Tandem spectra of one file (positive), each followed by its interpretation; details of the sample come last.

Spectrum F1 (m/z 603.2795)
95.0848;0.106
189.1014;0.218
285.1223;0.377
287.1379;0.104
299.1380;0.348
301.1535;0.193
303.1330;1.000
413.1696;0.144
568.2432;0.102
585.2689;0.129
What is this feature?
C33H39N4O7+; most likely C33H38N4O7 as [M+H]+. No structure assigned. Likely class: Tetrapyrroles and derivatives. Retention 12.3 min.
Annotated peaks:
  95.0848 = C7H11+
  189.1014 = C11H13N2O+
  285.1223 = C16H17N2O3+
  287.1379 = C16H19N2O3+
  299.1380 = C17H19N2O3+
  301.1535 = C17H21N2O3+
  413.1696 = C25H23N3O3+•
Candidates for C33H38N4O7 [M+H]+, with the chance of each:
  CCC1=C(C)C(=CC2=NC(=Cc3[nH]c(C=C4NC(=O)C(C)=C4CCO)c(C)c3CCC(=O)O)C(CCC(=O)O)=C2C)NC1=O (0.10)
  none of these (0.90)

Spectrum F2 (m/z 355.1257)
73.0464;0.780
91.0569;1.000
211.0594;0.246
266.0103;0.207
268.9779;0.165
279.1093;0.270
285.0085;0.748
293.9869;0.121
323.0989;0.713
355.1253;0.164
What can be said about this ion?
Best ion formula, uncertain: C17H20N2NaO5+. Another ion of the same compound would help confirm this. Much of the strong signal is not assigned to this ion. Retention 12.3 min.

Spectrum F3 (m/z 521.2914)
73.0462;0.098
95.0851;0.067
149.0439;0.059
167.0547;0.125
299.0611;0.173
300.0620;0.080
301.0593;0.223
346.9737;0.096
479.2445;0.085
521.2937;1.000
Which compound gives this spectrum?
Fragments with one fitting formula: 149.0439 C5H9O5+, 95.0851 C7H11+. Retention 12.3 min.

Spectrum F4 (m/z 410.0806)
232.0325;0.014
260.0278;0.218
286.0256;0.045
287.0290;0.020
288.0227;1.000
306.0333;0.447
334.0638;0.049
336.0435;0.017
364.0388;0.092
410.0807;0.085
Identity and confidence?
Best ion formula, uncertain: C19H19ClNO7+. The selected precursor is its M+2 isotope peak. Retention 12.3 min.

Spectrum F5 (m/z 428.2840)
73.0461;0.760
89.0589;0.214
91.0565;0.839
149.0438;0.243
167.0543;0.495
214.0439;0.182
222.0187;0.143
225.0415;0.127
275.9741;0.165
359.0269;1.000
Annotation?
Likely siloxane background ion. Retention 12.2 min.

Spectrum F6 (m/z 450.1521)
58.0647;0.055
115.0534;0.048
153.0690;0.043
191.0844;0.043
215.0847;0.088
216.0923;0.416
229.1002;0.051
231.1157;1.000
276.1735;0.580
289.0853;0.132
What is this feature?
Formula candidates: C25H24NO7+ 0.09. Fragments with one fitting formula: 58.0647 C3H8N+. Retention 12.3 min.

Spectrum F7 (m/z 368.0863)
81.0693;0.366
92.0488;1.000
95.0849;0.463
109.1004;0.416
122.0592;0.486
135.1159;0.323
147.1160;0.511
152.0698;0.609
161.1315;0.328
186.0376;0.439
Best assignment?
[M+H]+ of C16H15F2N3O3S, probably Pantoprazole sulfide, COc1ccnc(CSc2nc3ccc(OC(F)F)cc3[nH]2)c1OC. Retention 12.2 min.
Annotated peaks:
  81.0693 = C6H9+
  92.0488 = C6H6N+
  95.0849 = C7H11+
  109.1004 = C8H13+
  122.0592 = C7H8NO+
  135.1159 = C10H15+
  147.1160 = C11H15+
Candidates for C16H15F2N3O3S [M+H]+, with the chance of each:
  Pantoprazole sulfide, COc1ccnc(CSc2nc3ccc(OC(F)F)cc3[nH]2)c1OC (0.82)
  none of these (0.18)

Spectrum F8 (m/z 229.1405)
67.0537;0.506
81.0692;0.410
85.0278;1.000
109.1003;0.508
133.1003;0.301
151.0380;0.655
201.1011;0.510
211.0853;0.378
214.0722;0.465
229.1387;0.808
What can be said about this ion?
No annotation. Retention 12.3 min.

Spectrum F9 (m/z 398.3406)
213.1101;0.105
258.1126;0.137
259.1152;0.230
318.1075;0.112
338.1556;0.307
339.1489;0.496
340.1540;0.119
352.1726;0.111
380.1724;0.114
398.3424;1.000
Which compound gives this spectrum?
Not annotated. Retention 12.3 min.

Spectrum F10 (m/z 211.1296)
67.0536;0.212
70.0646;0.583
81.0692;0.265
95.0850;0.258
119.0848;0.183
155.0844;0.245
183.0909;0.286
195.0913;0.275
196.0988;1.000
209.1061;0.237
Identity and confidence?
Not annotated. Retention 12.2 min.

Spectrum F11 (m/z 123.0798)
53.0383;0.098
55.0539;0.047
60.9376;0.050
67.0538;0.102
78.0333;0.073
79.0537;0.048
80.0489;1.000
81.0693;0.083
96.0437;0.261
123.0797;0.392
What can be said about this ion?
Best ion formula, uncertain: C8H11O+. A better scan would help confirm this. Retention 12.3 min.

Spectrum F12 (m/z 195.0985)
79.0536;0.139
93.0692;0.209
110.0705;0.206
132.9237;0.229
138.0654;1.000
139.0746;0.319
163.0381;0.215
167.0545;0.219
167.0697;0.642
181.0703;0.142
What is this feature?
Best ion formula, uncertain: C9H16NaO3+. May be an in-source fragment. Retention 12.3 min.

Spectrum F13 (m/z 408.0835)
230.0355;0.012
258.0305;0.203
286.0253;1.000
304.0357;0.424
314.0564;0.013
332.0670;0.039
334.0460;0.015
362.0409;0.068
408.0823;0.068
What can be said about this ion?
Tentatively CCOC(=O)c1c(COCC(=O)O)nc(C)c(C(=O)O)c1-c1ccccc1Cl (C19H18ClNO7, [M+H]+). Likely class: Benzene and substituted derivatives. Retention 12.3 min.
Annotated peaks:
  258.0305 = C14H9ClNO2+
  286.0253 = C15H9ClNO3+
  304.0357 = C15H11ClNO4+
  362.0409 = C17H13ClNO6+ loss of C2H6O
  408.0823 = precursor
Candidates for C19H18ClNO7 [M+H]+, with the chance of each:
  CCOC(=O)c1c(COCC(=O)O)nc(C)c(C(=O)O)c1-c1ccccc1Cl (0.70)
  CCOC(=O)c1c(C)nc(CO)c(C(=O)OCC(=O)O)c1-c1ccccc1Cl (in silico) (0.03)
  none of these (0.27)

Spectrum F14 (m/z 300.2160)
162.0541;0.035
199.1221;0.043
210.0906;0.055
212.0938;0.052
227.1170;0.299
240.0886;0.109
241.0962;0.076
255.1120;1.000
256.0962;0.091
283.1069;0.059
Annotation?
Composition C16H30NO4+; not identified further. A better scan would help confirm this. Much of the strong signal is not assigned to this ion. Retention 12.2 min.

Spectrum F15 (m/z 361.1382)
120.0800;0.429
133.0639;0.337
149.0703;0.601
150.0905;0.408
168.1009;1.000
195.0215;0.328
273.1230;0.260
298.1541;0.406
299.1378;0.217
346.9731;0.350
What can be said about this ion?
Best ion formula, uncertain: C18H21N2O6+. Retention 12.3 min.
Annotated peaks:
  120.0800 = C8H10N+
  133.0639 = C9H9O+
  149.0703 = C8H9N2O+
  150.0905 = C9H12NO+
  168.1009 = C9H14NO2+
  299.1378 = C17H19N2O3+ loss of CH2O3

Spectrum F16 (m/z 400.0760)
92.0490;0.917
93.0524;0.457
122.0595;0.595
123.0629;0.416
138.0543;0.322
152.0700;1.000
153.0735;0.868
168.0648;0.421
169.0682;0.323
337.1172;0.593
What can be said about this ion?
[M+H]+ of C16H15F2N3O5S, probably COc1ccnc(CS(=O)(=O)c2nc3ccc(OC(F)F)cc3[nH]2)c1OC. Retention 12.3 min.
Candidates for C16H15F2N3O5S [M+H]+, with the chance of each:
  COc1ccnc(CS(=O)(=O)c2nc3ccc(OC(F)F)cc3[nH]2)c1OC (0.72)
  COc1ccnc(CS(=O)(=O)c2nc3ccccc3n2OC(F)F)c1OC (0.04)
  none of these (0.24)

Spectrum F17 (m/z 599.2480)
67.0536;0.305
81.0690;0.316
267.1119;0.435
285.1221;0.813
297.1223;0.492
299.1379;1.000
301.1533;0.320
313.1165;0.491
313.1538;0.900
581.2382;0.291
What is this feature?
C33H35N4O7+; most likely C33H34N4O7 as [M+H]+. No structure assigned. Retention 12.3 min.
Annotated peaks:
  67.0536 = C5H7+
  81.0690 = C6H9+
  267.1119 = C16H15N2O2+
  285.1221 = C16H17N2O3+
  297.1223 = C17H17N2O3+
  299.1379 = C17H19N2O3+
  301.1533 = C17H21N2O3+
  313.1165 = C17H17N2O4+

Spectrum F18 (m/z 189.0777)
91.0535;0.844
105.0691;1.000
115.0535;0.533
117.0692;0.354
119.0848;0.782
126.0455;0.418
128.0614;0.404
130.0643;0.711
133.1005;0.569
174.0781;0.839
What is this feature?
Fragments with one fitting formula: 130.0643 C9H8N+, 119.0848 C9H11+, 117.0692 C9H9+, 115.0535 C9H7+. Retention 12.3 min.

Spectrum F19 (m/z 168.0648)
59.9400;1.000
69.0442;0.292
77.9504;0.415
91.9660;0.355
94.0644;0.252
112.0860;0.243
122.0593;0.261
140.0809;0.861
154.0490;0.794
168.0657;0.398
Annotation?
Composition C8H10NO3+; not identified further. Another ion of the same compound would help confirm this. Retention 12.3 min.

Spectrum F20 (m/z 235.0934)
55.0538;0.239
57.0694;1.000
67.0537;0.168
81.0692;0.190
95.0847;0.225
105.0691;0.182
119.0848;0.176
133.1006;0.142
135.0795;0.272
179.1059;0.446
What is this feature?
Best ion formula, uncertain: C11H16NaO4+. Retention 12.3 min.
Annotated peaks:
  55.0538 = C4H7+
  57.0694 = C4H9+
  67.0537 = C5H7+
  81.0692 = C6H9+
  95.0847 = C7H11+
  105.0691 = C8H9+
  119.0848 = C9H11+
  133.1006 = C10H13+
  135.0795 = C9H11O+

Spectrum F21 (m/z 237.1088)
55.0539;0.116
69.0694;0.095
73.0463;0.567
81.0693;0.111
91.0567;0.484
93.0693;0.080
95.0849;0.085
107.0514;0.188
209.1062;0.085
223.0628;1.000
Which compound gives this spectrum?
Likely siloxane background ion. Retention 12.3 min.

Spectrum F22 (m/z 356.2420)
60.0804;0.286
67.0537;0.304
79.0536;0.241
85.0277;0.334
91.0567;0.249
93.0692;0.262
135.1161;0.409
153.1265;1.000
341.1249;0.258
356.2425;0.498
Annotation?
C19H34NO5+; most likely C19H33NO5 as [M+H]+. No structure assigned. Retention 12.3 min.
Annotated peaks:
  60.0804 = C3H10N+
  67.0537 = C5H7+
  79.0536 = C6H7+
  85.0277 = C4H5O2+
  93.0692 = C7H9+
  135.1161 = C10H15+
  153.1265 = C10H17O+
  356.2425 = precursor

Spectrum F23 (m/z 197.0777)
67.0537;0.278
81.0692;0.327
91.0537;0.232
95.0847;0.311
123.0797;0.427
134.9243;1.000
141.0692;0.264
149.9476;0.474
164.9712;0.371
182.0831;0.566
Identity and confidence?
Fragments with one fitting formula: 95.0847 C7H11+, 81.0692 C6H9+, 67.0537 C5H7+. Retention 12.2 min.

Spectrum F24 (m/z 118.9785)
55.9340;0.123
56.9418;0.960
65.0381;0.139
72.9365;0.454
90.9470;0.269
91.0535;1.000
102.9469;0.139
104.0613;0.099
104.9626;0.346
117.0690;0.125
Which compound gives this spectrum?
Reads as iron adduct ion (FeC2H7O2+). Retention 12.2 min.

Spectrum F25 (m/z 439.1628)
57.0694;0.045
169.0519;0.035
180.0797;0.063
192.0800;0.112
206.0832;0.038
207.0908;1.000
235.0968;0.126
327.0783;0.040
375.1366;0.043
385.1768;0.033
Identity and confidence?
Tentatively CC(O)CCc1nc(Cl)c(CO)n1Cc1ccc(-c2ccccc2-c2nn[nH]n2)cc1 or a related isomer (C22H23ClN6O2, [M+H]+). Retention 12.3 min.
Annotated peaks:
  57.0694 = C4H9+
  180.0797 = C13H10N+
  192.0800 = C14H10N+
  207.0908 = C14H11N2+
  235.0968 = C14H11N4+
Candidates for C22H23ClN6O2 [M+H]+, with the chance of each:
  CC(O)CCc1nc(Cl)c(CO)n1Cc1ccc(-c2ccccc2-c2nn[nH]n2)cc1 (0.41)
  CCCC(O)c1nc(Cl)c(CO)n1Cc1ccc(-c2ccccc2-c2nn[nH]n2)cc1 (0.06)
  none of these (0.53)

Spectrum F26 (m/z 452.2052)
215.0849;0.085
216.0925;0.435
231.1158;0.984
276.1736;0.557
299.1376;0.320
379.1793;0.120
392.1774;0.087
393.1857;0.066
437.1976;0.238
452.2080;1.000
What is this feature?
Losses from the precursor: C6H8O6 to 276.1736. Retention 12.3 min.

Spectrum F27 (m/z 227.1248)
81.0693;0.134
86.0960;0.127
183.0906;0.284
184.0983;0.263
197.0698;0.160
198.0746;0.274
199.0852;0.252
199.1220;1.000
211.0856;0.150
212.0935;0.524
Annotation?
Fragments with one fitting formula: 86.0960 C5H12N+. Retention 12.3 min.

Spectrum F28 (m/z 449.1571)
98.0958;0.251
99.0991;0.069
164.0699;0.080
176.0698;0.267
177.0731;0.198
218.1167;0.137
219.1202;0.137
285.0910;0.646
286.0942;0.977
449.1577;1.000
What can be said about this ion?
Composition C23H28Cl2N3O2+; not identified further. The selected precursor is its M+1 isotope peak. Retention 12.3 min.

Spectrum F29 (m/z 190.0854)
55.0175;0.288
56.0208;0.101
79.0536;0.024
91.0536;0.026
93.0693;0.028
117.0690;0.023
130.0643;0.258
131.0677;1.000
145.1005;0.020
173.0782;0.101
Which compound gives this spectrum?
Composition C11H12NO2+; not identified further. May be an in-source fragment. Much of the strong signal is not assigned to this ion. Retention 12.2 min.

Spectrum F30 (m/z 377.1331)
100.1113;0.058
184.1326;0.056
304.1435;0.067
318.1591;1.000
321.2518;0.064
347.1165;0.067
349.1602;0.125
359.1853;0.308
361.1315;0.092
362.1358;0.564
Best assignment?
Best ion formula, uncertain: C18H21N2O7+. A better scan would help confirm this. Retention 12.3 min.

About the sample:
Organism: Homo sapiens
Instrument: Orbitrap Fusion Lumos
Preparation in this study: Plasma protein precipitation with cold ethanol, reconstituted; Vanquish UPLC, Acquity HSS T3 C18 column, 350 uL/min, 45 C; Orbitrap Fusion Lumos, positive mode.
Run details: extract: cold ethanol protein precipitation; material: plasma (NIST RM 8231 suite); group: suite 1 material C; method: C18 HSS T3, positive mode
Study: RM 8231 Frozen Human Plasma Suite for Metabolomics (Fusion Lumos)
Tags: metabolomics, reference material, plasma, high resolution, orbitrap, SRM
